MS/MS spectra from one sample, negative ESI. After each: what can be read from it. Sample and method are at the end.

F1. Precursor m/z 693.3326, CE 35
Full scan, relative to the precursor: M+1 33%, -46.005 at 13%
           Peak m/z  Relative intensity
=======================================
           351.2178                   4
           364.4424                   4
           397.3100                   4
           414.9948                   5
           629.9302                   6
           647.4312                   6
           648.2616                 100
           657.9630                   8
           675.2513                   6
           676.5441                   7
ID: Tentative formulas, best first: C32H53O16- 0.30. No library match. Elutes at 66.2 min.

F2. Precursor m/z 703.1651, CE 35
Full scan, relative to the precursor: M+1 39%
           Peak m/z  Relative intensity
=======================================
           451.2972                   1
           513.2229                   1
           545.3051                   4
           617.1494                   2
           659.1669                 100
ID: Tentative formulas, best first: C28H35N2O17S- 0.42. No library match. Elutes at 66.3 min.

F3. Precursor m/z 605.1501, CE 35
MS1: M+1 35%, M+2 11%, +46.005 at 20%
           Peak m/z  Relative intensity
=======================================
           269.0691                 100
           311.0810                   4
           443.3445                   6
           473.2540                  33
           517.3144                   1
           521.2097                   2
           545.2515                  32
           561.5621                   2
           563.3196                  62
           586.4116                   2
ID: Composition C28H29O15-; not identified further. A better scan would help confirm this. Much of the strong signal is not assigned to this ion. Elutes at 66.3 min.

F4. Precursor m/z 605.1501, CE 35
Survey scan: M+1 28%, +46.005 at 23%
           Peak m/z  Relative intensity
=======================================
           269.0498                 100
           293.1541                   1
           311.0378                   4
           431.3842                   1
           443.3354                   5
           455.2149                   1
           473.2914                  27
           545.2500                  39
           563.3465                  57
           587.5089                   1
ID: Composition C28H29O15-; not identified further. A better scan would help confirm this. Much of the strong signal is not assigned to this ion. Elutes at 66.4 min.

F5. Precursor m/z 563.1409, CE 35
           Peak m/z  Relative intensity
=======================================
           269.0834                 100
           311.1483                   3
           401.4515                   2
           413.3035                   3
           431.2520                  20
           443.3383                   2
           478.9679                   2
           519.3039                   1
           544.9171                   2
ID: Ion formula probably C26H27O14-. Another ion of the same compound would help confirm this. The spectrum may be mixed. Elutes at 66.7 min.

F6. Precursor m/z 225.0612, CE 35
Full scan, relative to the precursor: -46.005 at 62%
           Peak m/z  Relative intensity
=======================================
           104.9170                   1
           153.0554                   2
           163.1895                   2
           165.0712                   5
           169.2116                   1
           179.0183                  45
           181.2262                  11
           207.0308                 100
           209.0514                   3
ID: Ion formula probably C7H13O8-. A better scan would help confirm this. Much of the strong signal is not assigned to this ion. Elutes at 66.7 min.

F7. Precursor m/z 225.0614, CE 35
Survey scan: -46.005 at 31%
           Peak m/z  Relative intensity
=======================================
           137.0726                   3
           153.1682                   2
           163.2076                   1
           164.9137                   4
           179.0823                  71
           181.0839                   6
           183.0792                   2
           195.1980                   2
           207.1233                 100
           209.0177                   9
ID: Ion formula probably C7H13O8-. A better scan would help confirm this. Much of the strong signal is not assigned to this ion. Elutes at 66.8 min.

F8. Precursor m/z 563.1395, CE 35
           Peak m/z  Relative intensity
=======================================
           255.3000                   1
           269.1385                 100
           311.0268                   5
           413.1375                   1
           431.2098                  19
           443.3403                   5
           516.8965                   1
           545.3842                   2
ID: Ion formula probably C26H27O14-. Another ion of the same compound would help confirm this. The spectrum may be mixed. Elutes at 66.8 min.
Peak assignments: m/z 311.0268 C9H11O12-; m/z 269.1385 C14H21O5-

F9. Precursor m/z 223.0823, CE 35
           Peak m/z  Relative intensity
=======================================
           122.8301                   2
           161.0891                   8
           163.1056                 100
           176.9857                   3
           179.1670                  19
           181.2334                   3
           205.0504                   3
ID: Composition C8H15O7-; not identified further. A better scan would help confirm this. Much of the strong signal is not assigned to this ion. Elutes at 66.9 min.

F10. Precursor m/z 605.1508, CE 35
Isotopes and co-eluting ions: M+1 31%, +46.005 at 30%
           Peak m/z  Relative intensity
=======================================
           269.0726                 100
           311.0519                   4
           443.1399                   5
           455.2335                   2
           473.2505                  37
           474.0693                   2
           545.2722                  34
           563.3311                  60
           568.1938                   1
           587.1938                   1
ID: Composition C28H29O15-; not identified further. A better scan would help confirm this. Much of the strong signal is not assigned to this ion. Elutes at 66.9 min.

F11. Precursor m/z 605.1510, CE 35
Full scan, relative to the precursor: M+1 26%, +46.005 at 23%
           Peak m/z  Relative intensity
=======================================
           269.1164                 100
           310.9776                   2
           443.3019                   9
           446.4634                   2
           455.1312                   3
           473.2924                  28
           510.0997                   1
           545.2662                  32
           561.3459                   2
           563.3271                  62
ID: Composition C28H29O15-; not identified further. A better scan would help confirm this. Much of the strong signal is not assigned to this ion. Elutes at 67.0 min.

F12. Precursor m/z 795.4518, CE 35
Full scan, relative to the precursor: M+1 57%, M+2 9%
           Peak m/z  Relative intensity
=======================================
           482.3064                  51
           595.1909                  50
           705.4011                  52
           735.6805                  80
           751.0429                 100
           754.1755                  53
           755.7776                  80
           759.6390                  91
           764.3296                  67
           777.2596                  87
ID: Ion formula probably C42H67O14-. Much of the strong signal is not assigned to this ion. Elutes at 67.2 min.

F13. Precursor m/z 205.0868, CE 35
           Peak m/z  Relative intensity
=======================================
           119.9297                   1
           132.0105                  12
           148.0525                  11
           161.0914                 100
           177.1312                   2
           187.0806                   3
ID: Ion formula probably C12H13O3-. Much of the strong signal is not assigned to this ion. The spectrum may be mixed. Elutes at 67.3 min.

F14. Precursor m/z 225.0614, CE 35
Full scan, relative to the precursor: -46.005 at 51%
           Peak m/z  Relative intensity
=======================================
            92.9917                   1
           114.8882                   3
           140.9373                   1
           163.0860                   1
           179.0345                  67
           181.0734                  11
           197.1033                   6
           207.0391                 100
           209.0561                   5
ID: Ion formula probably C7H13O8-. Much of the strong signal is not assigned to this ion. Elutes at 67.3 min.

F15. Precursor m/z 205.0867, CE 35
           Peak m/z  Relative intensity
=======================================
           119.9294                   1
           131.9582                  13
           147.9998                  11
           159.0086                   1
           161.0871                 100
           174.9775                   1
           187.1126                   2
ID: Ion formula probably C12H13O3-. A better scan would help confirm this. Much of the strong signal is not assigned to this ion. The spectrum may be mixed. Elutes at 67.4 min.

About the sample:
Listed for the study as a whole: Petroselinum crispum, blank sample
Instrument: LTQ-FT (Thermo Fisher Scientific)
Sample: cultivar: Paramount; tissue: shoot; organism: Petroselinum crispum; treatment: cultivation shelf grown, 34S labeled
Data set: LC-MS analysis of parsley
